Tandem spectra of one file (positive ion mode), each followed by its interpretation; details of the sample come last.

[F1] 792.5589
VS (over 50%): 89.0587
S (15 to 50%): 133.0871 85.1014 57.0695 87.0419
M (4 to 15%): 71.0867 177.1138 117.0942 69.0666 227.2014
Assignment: Tentatively CCCCCCCCCCOCCOCCOCCOCCOCCOCCOCCOCCOCCOCCOCCOCCOCCOCCO or a related isomer (C38H78O15, [M+NH4]+). Likely class: Organooxygen compounds. Retention time: 138 s.
Ranked candidates for C38H78O15 [M+NH4]+: CCCCCCCCCCOCCOCCOCCOCCOCCOCCOCCOCCOCCOCCOCCOCCOCCOCCO: 0.68; other: 0.32
Peak assignments: 57.0695 C4H9+; 71.0867 C5H11+; 85.1014 C6H13+; 89.0587 C4H9O2+; 133.0871 C6H13O3+; 227.2014 C14H27O2+

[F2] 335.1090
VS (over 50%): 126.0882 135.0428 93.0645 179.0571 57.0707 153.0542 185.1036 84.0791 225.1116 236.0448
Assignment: Fragments with one fitting formula: 84.0791 C5H10N+, 57.0707 C4H9+. Retention time: 132 s.

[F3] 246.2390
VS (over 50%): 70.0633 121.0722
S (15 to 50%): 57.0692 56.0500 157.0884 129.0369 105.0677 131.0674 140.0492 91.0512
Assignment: Composition C14H32NO2+; not identified further. A better scan would help confirm this. Some main peaks are unassigned, so the spectrum may be mixed. Retention time: 103 s.

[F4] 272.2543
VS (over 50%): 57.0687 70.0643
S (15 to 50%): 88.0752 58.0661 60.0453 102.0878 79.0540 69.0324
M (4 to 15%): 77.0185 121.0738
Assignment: Ion C16H34NO2+, likely [M+H]+ of C16H33NO2; structure open. A better scan would help confirm this. Retention time: 122 s.
Ranked candidates for C16H33NO2 [M+H]+: delmopinol, CCCC(CCC)CCCC1COCCN1CCO: 0.30; 3-dehydrohexadecasphinganine, CCCCCCCCCCCCCC(=O)C(N)CO: 0.09; other: 0.61
Peak assignments: 57.0687 C4H9+; 58.0661 C3H8N+; 60.0453 C2H6NO+; 69.0324 C4H5O+; 70.0643 C4H8N+; 79.0540 C6H7+; 88.0752 C4H10NO+

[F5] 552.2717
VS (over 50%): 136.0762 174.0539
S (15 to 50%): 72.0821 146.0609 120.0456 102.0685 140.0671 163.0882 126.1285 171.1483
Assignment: Fragments with one fitting formula: 126.1285 C8H16N+, 72.0821 C4H10N+. Retention time: 113 s.

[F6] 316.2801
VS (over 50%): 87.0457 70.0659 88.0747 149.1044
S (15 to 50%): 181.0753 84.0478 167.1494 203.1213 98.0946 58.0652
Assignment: Best ion formula, uncertain: C18H38NO3+. A better scan would help confirm this. Some main peaks are unassigned, so the spectrum may be mixed. Retention time: 128 s.

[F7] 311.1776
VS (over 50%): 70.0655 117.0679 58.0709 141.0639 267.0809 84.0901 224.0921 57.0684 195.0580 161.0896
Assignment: Fragments with one fitting formula: 70.0655 C4H8N+, 57.0684 C4H9+. Retention time: 115 s.

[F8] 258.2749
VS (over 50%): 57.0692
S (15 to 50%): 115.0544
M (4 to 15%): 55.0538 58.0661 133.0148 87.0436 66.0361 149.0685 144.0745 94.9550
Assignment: Fragments with one fitting formula: 58.0661 C3H8N+, 57.0692 C4H9+, 55.0538 C4H7+. Retention time: 135 s.

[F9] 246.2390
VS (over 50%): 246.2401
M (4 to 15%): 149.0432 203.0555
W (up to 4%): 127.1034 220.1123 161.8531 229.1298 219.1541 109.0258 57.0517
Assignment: Best ion formula, uncertain: C14H32NO2+. A better scan would help confirm this. Retention time: 103 s.

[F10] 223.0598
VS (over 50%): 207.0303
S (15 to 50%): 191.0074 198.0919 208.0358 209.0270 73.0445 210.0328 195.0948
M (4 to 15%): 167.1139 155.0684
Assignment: Best ion formula, uncertain: C11H11O5+. Retention time: 115 s.

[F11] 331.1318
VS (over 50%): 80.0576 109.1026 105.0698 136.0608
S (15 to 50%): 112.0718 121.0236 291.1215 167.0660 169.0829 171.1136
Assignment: Fragments with one fitting formula: 105.0698 C8H9+. Retention time: 132 s.

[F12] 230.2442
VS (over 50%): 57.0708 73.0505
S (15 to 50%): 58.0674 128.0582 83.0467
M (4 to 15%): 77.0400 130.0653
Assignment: Not annotated. Retention time: 119 s.

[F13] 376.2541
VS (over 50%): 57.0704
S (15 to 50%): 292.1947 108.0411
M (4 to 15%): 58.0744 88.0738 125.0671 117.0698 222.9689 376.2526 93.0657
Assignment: [M+H]+ of C21H33N3O3; best candidate, uncertain: CC(C)(C)C(=O)Nc1cc(NC(=O)C(C)(C)C)cc(NC(=O)C(C)(C)C)c1. A better scan would help confirm this. Retention time: 127 s.
Ranked candidates for C21H33N3O3 [M+H]+: CC(C)(C)C(=O)Nc1cc(NC(=O)C(C)(C)C)cc(NC(=O)C(C)(C)C)c1: 0.58; other: 0.42
Peak assignments: 57.0704 C4H9+; 88.0738 C4H10NO+; 93.0657 C2H9N2O2+; 117.0698 C9H9+

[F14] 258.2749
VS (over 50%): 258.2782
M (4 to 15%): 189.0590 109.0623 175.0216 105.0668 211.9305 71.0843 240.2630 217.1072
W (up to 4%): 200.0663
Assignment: Mass differences fit H2O to 240.2630. Retention time: 136 s.

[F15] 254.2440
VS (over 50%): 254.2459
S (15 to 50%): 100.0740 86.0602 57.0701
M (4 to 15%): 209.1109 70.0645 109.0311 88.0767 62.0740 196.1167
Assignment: Unassigned. Retention time: 122 s.

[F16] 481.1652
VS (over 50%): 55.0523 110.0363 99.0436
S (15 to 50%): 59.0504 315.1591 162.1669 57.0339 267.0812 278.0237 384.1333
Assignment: Fragments with one fitting formula: 59.0504 C3H7O+, 57.0339 C3H5O+. Retention time: 121 s.

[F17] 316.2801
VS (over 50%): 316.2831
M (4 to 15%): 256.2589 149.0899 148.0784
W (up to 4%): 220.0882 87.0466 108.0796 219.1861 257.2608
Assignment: Composition C18H38NO3+; not identified further. A better scan would help confirm this. Retention time: 128 s.

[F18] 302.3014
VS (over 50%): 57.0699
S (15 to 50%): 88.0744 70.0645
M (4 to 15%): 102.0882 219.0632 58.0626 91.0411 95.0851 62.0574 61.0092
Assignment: Best ion formula, uncertain: C18H40NO2+. A better scan would help confirm this. Retention time: 136 s.
Ranked candidates: stearic acid, CCCCCCCCCCCCCCCCCC(=O)O as [M+NH4]+: 0.27; 2,2'-(Tetradecylimino)diethanol, CCCCCCCCCCCCCCN(CCO)CCO as [M+H]+: 0.15; other: 0.58
Peak assignments: 57.0699 C4H9+; 70.0645 C4H8N+; 88.0744 C4H10NO+; 95.0851 C7H11+

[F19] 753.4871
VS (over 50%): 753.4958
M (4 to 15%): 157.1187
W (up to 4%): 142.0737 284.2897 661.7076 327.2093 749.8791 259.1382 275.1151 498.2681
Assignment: Best ion formula, uncertain: C36H74NaO14+. Another ion of the same compound would help confirm this. Retention time: 138 s.

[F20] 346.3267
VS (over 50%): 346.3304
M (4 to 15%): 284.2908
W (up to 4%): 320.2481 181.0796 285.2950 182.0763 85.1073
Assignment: Best ion formula, uncertain: C20H44NO3+. A better scan would help confirm this. Retention time: 135 s.

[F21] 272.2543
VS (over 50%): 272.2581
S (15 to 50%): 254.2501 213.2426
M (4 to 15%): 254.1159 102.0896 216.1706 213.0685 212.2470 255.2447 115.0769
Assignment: Best ion formula, uncertain: C16H34NO2+. A better scan would help confirm this. Retention time: 122 s.

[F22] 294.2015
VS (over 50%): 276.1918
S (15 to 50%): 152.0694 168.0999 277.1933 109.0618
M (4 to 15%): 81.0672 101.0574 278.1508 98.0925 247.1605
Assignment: Mass differences fit H2O to 276.1918. Formula candidates: C12H28N3O5+, score 0.61. If right, neutral C12H27N3O5, [M+H]+. Under C12H28N3O5+: main product ions: 276.1918 C12H26N3O4+, 168.0999 C9H14NO2+, 152.0694 C8H10NO2+, 109.0618 C2H9N2O3+. Retention time: 103 s.

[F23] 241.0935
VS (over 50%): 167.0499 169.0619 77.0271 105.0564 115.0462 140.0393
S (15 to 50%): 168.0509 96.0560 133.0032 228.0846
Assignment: Best ion formula, uncertain: C14H13N2O2+. A better scan would help confirm this. Some main peaks are unassigned, so the spectrum may be mixed. Retention time: 100 s.

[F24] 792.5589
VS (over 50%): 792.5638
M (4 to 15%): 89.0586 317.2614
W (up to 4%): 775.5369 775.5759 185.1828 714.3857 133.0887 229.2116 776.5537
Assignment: Tentatively CCCCCCCCCCOCCOCCOCCOCCOCCOCCOCCOCCOCCOCCOCCOCCOCCOCCO or a related isomer (C38H78O15, [M+NH4]+). A better scan would help confirm this. Retention time: 138 s.
Ranked candidates for C38H78O15 [M+NH4]+: CCCCCCCCCCOCCOCCOCCOCCOCCOCCOCCOCCOCCOCCOCCOCCOCCOCCO: 0.62; other: 0.38
Peak assignments: 89.0586 C4H9O2+; 775.5369 C38H79O15+; 792.5638 C38H82NO15+ (precursor)

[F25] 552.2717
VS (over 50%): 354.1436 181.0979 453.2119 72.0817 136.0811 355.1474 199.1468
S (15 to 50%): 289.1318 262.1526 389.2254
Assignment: Fragments with one fitting formula: 72.0817 C4H10N+. Retention time: 113 s.

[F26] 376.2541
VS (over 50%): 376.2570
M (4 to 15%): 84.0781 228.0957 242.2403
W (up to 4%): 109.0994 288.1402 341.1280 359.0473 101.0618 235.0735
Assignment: Best ion formula, uncertain: C21H34N3O3+. A better scan would help confirm this. Retention time: 129 s.

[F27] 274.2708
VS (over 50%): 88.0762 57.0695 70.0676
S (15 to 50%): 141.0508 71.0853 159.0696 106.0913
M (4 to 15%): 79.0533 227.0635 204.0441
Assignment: Composition C16H36NO2+; not identified further. A better scan would help confirm this. Retention time: 119 s.
Peak assignments: 57.0695 C4H9+; 71.0853 C5H11+; 79.0533 C6H7+

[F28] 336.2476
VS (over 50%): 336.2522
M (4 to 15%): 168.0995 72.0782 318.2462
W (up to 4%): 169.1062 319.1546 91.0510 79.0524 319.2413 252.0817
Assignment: Composition C18H35NNaO3+; not identified further. Another ion of the same compound would help confirm this. Retention time: 128 s.

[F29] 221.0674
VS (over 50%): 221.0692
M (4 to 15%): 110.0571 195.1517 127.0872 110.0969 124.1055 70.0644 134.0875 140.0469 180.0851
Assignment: Fragments with one fitting formula: 110.0969 C7H12N+, 70.0644 C4H8N+. Retention time: 95 s.

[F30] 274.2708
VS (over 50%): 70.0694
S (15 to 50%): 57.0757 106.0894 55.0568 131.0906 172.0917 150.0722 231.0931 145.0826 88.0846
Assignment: Best ion formula, uncertain: C16H36NO2+. A better scan would help confirm this. Some main peaks are unassigned, so the spectrum may be mixed. Retention time: 124 s.

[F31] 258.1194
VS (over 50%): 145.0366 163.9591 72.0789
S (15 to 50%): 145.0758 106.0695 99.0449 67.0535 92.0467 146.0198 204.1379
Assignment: Fragments with one fitting formula: 72.0789 C4H10N+. Retention time: 107 s.

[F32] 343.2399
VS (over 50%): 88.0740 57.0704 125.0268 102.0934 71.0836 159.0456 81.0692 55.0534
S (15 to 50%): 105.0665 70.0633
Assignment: Fragments with one fitting formula: 88.0740 C4H10NO+, 71.0836 C5H11+, 70.0633 C4H8N+, 57.0704 C4H9+, 55.0534 C4H7+. Formula candidates: C18H35N2O2S+, score 0.35. Retention time: 137 s.

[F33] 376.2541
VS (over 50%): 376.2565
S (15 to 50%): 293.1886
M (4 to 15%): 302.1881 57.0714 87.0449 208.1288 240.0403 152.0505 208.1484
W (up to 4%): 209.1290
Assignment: Best ion formula, uncertain: C21H34N3O3+. A better scan would help confirm this. Retention time: 127 s.

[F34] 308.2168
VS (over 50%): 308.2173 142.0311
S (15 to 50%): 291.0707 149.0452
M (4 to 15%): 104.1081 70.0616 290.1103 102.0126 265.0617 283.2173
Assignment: Fragments with one fitting formula: 104.1081 C5H14NO+. Retention time: 96 s.

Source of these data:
Sample origin: Antarctic bacteria
Mass spectrometer: Agilent QTOF
Dataset: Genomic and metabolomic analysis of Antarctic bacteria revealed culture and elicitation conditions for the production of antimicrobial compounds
Tags: Metabolome, Antarctic, Bacteria
Repository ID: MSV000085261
